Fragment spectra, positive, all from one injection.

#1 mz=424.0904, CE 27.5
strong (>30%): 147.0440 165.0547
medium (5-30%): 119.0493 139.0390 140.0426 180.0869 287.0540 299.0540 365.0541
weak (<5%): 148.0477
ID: Tentative composition C15H22NO11S+.
Peaks:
119.0493: C8H7O+
139.0390: C7H7O3+
147.0440: C9H7O2+
165.0547: C9H9O3+
180.0869: C6H14NO5+
365.0541: C13H17O10S+ (loss of C2H5NO)

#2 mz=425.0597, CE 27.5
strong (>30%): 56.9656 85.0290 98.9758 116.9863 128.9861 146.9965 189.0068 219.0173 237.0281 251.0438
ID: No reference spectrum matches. No formula scored well.

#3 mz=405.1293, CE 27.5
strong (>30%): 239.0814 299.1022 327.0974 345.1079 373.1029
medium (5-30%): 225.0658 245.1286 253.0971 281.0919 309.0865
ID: Likely formula C19H20N2O8 ([M+H]+, ion C19H21N2O8+).
Peaks:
225.0658: C13H9N2O2+
239.0814: C14H11N2O2+
245.1286: C14H17N2O2+
253.0971: C15H13N2O2+
281.0919: C16H13N2O3+
299.1022: C16H15N2O4+
309.0865: C17H13N2O4+ (loss of C2H8O4)
327.0974: C17H15N2O5+ (loss of C2H6O3)
345.1079: C17H17N2O6+ (loss of C2H4O2)
373.1029: C18H17N2O7+ (loss of CH4O)

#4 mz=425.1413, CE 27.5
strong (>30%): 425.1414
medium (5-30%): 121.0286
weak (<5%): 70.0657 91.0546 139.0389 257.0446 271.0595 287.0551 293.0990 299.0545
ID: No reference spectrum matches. No formula scored well. Precursor loses C5H8O4 to 293.0990. Small ions: 139.0389 C7H7O3+, 91.0546 C7H7+.

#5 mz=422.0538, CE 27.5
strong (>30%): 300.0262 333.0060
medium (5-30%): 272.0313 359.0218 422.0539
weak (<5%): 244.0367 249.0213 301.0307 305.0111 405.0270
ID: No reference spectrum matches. Ranked ion formulas (unconfirmed): C18H16NO9S+ (score 0.80, explains 87%). Under C18H16NO9S+: fragment formulas: 405.0270 C18H13O9S+, 359.0218 C17H11O7S+, 333.0060 C15H9O7S+.

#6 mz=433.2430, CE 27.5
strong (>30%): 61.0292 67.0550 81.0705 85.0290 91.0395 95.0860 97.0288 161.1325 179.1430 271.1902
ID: Tentative composition C21H37O9+.
Peaks:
61.0292: C2H5O2+
67.0550: C5H7+
81.0705: C6H9+
85.0290: C4H5O2+
91.0395: C3H7O3+
95.0860: C7H11+
97.0288: C5H5O2+
161.1325: C12H17+
179.1430: C12H19O+
271.1902: C15H27O4+

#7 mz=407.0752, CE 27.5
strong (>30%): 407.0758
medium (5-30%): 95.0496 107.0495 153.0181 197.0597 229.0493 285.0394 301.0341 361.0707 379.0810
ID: Likely formula C22H14O8 ([M+H]+, ion C22H15O8+).
Peaks:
95.0496: C6H7O+
107.0495: C7H7O+
153.0181: C7H5O4+
197.0597: C13H9O2+
229.0493: C13H9O4+
285.0394: C15H9O6+
301.0341: C15H9O7+
361.0707: C21H13O6+ (loss of CH2O2)
379.0810: C21H15O7+ (loss of CO)
407.0758: C22H15O8+ (precursor)

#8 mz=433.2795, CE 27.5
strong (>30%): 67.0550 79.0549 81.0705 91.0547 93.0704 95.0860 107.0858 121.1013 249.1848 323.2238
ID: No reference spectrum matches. Ranked ion formulas (unconfirmed): C22H41O8+ (score 0.85, explains 57%). The first would be C22H40O8 as [M+H]+. Under C22H41O8+: fragment formulas: 121.1013 C9H13+, 107.0858 C8H11+, 95.0860 C7H11+, 93.0704 C7H9+, 91.0547 C7H7+, 81.0705 C6H9+, 79.0549 C6H7+, 67.0550 C5H7+.

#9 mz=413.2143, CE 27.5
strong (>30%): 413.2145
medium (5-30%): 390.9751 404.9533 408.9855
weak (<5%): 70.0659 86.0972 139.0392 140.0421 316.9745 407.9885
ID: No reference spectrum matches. No formula scored well. Small ions: 139.0392 C7H7O3+.

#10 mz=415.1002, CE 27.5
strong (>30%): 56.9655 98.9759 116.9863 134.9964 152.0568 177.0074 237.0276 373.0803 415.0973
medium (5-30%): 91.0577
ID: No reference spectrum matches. No formula scored well.

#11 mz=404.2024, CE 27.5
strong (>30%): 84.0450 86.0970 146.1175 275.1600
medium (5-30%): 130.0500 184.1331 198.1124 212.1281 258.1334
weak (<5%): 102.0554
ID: Likely formula C17H29N3O8 ([M+H]+, ion C17H30N3O8+).
Peaks:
84.0450: C4H6NO+
86.0970: C5H12N+
102.0554: C4H8NO2+
130.0500: C5H8NO3+
146.1175: C7H16NO2+
184.1331: C10H18NO2+
198.1124: C10H16NO3+
212.1281: C11H18NO3+
258.1334: C12H20NO5+
275.1600: C12H23N2O5+

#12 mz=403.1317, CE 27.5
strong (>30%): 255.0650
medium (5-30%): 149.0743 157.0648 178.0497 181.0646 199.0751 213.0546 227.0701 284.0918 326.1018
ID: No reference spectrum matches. Ranked ion formulas (unconfirmed): C20H23N2O5S+ (score 0.73, explains 91%). The first would be C20H22N2O5S as [M+H]+. Under C20H23N2O5S+: peaks explained: 326.1018 C18H16NO5+, 284.0918 C16H14NO4+, 255.0650 C15H11O4+, 178.0497 C9H8NO3+, 157.0648 C11H9O+, 149.0743 C5H13N2OS+.

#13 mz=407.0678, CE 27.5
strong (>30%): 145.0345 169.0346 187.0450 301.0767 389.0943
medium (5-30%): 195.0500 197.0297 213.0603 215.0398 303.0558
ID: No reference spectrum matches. Ranked ion formulas (unconfirmed): C19H14F3N2O3S+ (score 0.90, explains 87%). The first would be C19H13F3N2O3S as [M+H]+.

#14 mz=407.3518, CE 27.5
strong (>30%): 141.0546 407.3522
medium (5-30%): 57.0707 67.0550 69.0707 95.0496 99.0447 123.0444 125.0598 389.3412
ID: Likely formula C26H46O3 ([M+H]+, ion C26H47O3+).
Possible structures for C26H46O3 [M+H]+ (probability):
2-heptadecyl-4-hydroxy-2,3,4,6,7,8-hexahydrochromen-5-one, CCCCCCCCCCCCCCCCCC1CC(O)C2=C(CCCC2=O)O1: 0.11
CC(C)CCCC(C)CCCC(C)CCCC1(C)CCC2=C(CCC(O)C2=O)O1 (in silico): 0.07
3-henicos-1-enyloxane-2,6-dione, CCCCCCCCCCCCCCCCCCCC=CC1CCC(=O)OC1=O: 0.03
not listed: 0.79
Peaks:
57.0707: C4H9+
67.0550: C5H7+
69.0707: C5H9+
95.0496: C6H7O+
99.0447: C5H7O2+
123.0444: C7H7O2+
125.0598: C7H9O2+
141.0546: C7H9O3+
389.3412: C26H45O2+ (loss of H2O)
407.3522: C26H47O3+ (precursor)

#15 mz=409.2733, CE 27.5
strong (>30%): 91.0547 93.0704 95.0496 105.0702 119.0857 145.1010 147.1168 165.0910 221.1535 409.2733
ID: Likely formula C27H36O3 ([M+H]+, ion C27H37O3+).
Possible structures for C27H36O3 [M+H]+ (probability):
Apo-10'-violaxanthal, CC(C=CC=O)=CC=CC=C(C)C=CC=C(C)C=CC12OC1(C)CC(O)CC2(C)C: 0.23
CC(C=CC=O)=CC=CC=C(C)C=CC=C(C)C1C=C2C(C)(C)CC(O)CC2(C)O1 (in silico): 0.05
CC(=O)CCCC(C)(C)C(=O)C=CC(C)=CC=CC(C)=CC=CC=C(C)C=CC=O: 0.03
not listed: 0.69
Peaks:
91.0547: C7H7+
93.0704: C7H9+
95.0496: C6H7O+
105.0702: C8H9+
119.0857: C9H11+
145.1010: C11H13+
147.1168: C11H15+
165.0910: C10H13O2+
221.1535: C14H21O2+
409.2733: C27H37O3+ (precursor)

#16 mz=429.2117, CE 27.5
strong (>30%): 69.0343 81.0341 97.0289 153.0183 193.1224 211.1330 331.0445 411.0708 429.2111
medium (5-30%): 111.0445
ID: Tentative composition C21H33O9+.
Peaks:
69.0343: C4H5O+
81.0341: C5H5O+
97.0289: C5H5O2+
111.0445: C6H7O2+
153.0183: C7H5O4+
193.1224: C12H17O2+
211.1330: C12H19O3+
429.2111: C21H33O9+ (precursor)

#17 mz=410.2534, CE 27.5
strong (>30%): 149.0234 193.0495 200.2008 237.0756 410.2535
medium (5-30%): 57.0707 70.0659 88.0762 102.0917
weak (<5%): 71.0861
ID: Likely formula C22H35NO6 ([M+H]+, ion C22H36NO6+).
Possible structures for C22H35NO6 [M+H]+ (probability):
CCCCCCCCN(CCO)CCOC(=O)c1ccc(C(=O)OCCO)cc1 (in silico): 0.16
not listed: 0.84
Peaks:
57.0707: C4H9+
70.0659: C4H8N+
88.0762: C4H10NO+
102.0917: C5H12NO+
149.0234: C8H5O3+
193.0495: C10H9O4+
200.2008: C12H26NO+
237.0756: C12H13O5+
410.2535: C22H36NO6+ (precursor)

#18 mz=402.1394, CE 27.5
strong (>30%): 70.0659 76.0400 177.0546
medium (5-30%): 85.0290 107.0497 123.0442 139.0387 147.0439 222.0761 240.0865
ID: Tentative composition C17H24NO10+.
Peaks:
70.0659: C4H8N+
76.0400: C2H6NO2+
85.0290: C4H5O2+
107.0497: C7H7O+
123.0442: C7H7O2+
139.0387: C7H7O3+
147.0439: C9H7O2+
177.0546: C10H9O3+
222.0761: C11H12NO4+
240.0865: C11H14NO5+

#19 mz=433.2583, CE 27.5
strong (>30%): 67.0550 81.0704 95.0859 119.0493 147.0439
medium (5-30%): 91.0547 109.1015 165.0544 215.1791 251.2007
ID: Likely formula C25H36O6 ([M+H]+, ion C25H37O6+).
Peaks:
67.0550: C5H7+
81.0704: C6H9+
91.0547: C7H7+
95.0859: C7H11+
109.1015: C8H13+
119.0493: C8H7O+
147.0439: C9H7O2+
165.0544: C9H9O3+
215.1791: C16H23+
251.2007: C16H27O2+

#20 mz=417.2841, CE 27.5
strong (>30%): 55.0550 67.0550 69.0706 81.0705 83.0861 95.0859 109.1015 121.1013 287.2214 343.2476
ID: Tentative composition C22H41O7+.
Peaks:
55.0550: C4H7+
67.0550: C5H7+
69.0706: C5H9+
81.0705: C6H9+
83.0861: C6H11+
95.0859: C7H11+
109.1015: C8H13+
121.1013: C9H13+
287.2214: C16H31O4+
343.2476: C19H35O5+ (loss of C3H6O2)

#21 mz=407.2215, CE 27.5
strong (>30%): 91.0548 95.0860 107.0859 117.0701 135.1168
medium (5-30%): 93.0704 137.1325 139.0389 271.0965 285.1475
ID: Likely formula C26H30O4 ([M+H]+, ion C26H31O4+).
Peaks:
91.0548: C7H7+
93.0704: C7H9+
95.0860: C7H11+
107.0859: C8H11+
117.0701: C9H9+
135.1168: C10H15+
137.1325: C10H17+
139.0389: C7H7O3+
271.0965: C16H15O4+

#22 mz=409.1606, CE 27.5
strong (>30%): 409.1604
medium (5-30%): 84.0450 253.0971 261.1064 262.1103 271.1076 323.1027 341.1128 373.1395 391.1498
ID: Tentative composition C19H25N2O8+.
Peaks:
84.0450: C4H6NO+
262.1103: C17H14N2O+•
271.1076: C15H15N2O3+
323.1027: C18H15N2O4+ (loss of CH10O4)
341.1128: C18H17N2O5+ (loss of CH8O3)
373.1395: C19H21N2O6+ (loss of 2 H2O)
391.1498: C19H23N2O7+ (loss of H2O)
409.1604: C19H25N2O8+ (precursor)

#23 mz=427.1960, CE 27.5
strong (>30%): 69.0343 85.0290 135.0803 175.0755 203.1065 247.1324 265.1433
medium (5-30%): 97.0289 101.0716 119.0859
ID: Likely formula C21H30O9 ([M+H]+, ion C21H31O9+).
Peaks:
69.0343: C4H5O+
85.0290: C4H5O2+
97.0289: C5H5O2+
119.0859: C9H11+
135.0803: C9H11O+
175.0755: C11H11O2+
203.1065: C13H15O2+
247.1324: C15H19O3+
265.1433: C15H21O4+

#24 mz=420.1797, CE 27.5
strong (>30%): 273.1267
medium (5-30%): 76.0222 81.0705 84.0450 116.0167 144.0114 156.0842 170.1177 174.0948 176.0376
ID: Likely formula C17H29N3O7S ([M+H]+, ion C17H30N3O7S+). Likely class: Carboxylic acids and derivatives.
Peaks:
76.0222: C2H6NS+
81.0705: C6H9+
84.0450: C4H6NO+
116.0167: C4H6NOS+
144.0114: C5H6NO2S+
156.0842: C8H14NS+
170.1177: C9H16NO2+
174.0948: C8H16NOS+
176.0376: C6H10NO3S+
273.1267: C12H21N2O3S+

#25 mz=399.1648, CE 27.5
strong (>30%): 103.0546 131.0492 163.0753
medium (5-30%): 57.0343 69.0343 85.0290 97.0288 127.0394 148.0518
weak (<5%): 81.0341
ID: Tentatively COc1cc(C=CCO)ccc1OC(CO)COC1OC(CO)C(O)C(O)C1O or a related isomer (C19H28O10, [M+H-H2O]+).
Possible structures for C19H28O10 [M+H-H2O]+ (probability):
COc1cc(C=CCO)ccc1OC(CO)COC1OC(CO)C(O)C(O)C1O: 0.14
COc1cc(C=CCOC(CO)COC2OC(CO)C(O)C(O)C2O)ccc1O: 0.04
not listed: 0.82
Peaks:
57.0343: C3H5O+
69.0343: C4H5O+
81.0341: C5H5O+
85.0290: C4H5O2+
97.0288: C5H5O2+
103.0546: C8H7+
127.0394: C6H7O3+
131.0492: C9H7O+
148.0518: C9H8O2+•
163.0753: C10H11O2+

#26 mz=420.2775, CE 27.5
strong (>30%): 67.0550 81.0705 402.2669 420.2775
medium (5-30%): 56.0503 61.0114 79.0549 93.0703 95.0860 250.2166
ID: Tentative composition C21H42NO5S+.
Peaks:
56.0503: C3H6N+
61.0114: C2H5S+
67.0550: C5H7+
79.0549: C6H7+
81.0705: C6H9+
93.0703: C7H9+
95.0860: C7H11+
250.2166: C16H28NO+
402.2669: C21H40NO4S+ (loss of H2O)
420.2775: C21H42NO5S+ (precursor)

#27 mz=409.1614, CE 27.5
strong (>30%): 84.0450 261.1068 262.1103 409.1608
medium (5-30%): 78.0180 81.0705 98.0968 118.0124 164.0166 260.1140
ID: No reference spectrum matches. No formula scored well. Small ions: 98.0968 C6H12N+.

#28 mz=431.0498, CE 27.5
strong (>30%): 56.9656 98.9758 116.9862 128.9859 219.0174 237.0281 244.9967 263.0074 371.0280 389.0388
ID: Reads as calcium adduct ion (CaC15H19O12+).

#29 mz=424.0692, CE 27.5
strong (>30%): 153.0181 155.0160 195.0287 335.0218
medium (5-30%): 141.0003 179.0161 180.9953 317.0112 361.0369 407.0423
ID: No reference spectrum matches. Ranked ion formulas (unconfirmed): C18H18NO9S+ (score 0.78, explains 93%). The first would be C18H17NO9S as [M+H]+. Under C18H18NO9S+: fragments: 407.0423 C18H15O9S+, 361.0369 C17H13O7S+, 335.0218 C15H11O7S+, 317.0112 C15H9O6S+, 195.0287 C9H7O5+, 180.9953 C8H5O3S+, 179.0161 C9H7O2S+, 155.0160 C7H7O2S+, 153.0181 C7H5O4+, 141.0003 C6H5O2S+. Precursor loses NH3 to 407.0423.

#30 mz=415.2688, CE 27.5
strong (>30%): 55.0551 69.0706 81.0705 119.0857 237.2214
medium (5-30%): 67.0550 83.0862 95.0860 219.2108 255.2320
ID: Likely formula C22H38O7 ([M+H]+, ion C22H39O7+).
Peaks:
55.0551: C4H7+
67.0550: C5H7+
69.0706: C5H9+
81.0705: C6H9+
83.0862: C6H11+
95.0860: C7H11+
119.0857: C9H11+
219.2108: C16H27+
237.2214: C16H29O+
255.2320: C16H31O2+

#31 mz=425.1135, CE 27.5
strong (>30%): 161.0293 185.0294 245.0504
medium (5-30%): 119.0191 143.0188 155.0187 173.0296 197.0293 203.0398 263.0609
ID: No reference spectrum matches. Ranked ion formulas (unconfirmed): C20H22N2NaO5S+ (score 0.08, explains 94%). Precursor loses C6H10O5 to 263.0609, C6H12O6 to 245.0504.

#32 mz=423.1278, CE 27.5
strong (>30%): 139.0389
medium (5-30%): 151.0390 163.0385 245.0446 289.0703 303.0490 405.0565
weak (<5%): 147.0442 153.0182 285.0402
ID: Likely formula C20H22O10 ([M+H]+, ion C20H23O10+).
Peaks:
139.0389: C7H7O3+
151.0390: C8H7O3+
153.0182: C7H5O4+
163.0385: C9H7O3+
245.0446: C13H9O5+
289.0703: C15H13O6+

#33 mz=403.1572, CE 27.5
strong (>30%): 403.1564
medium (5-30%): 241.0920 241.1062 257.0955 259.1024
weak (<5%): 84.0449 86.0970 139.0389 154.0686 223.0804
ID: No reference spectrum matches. No formula scored well. Small ions: 139.0389 C7H7O3+, 84.0449 C4H6NO+.

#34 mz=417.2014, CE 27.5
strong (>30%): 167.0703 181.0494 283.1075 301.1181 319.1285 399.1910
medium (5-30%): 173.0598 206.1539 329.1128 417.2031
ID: Likely formula C22H28N2O6 ([M+H]+, ion C22H29N2O6+).
Peaks:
167.0703: C9H11O3+
173.0598: C11H9O2+
181.0494: C9H9O4+
206.1539: C13H20NO+
283.1075: C16H15N2O3+
301.1181: C16H17N2O4+
319.1285: C16H19N2O5+ (loss of C6H10O)
329.1128: C17H17N2O5+ (loss of C5H12O)
399.1910: C22H27N2O5+ (loss of H2O)
417.2031: C22H29N2O6+ (precursor)

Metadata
Species named by the depositors: Morella rubra
MS platform: Q Exactive
Study: Reference metabolome of Morella rubra, several tissues, redundant spectra removed
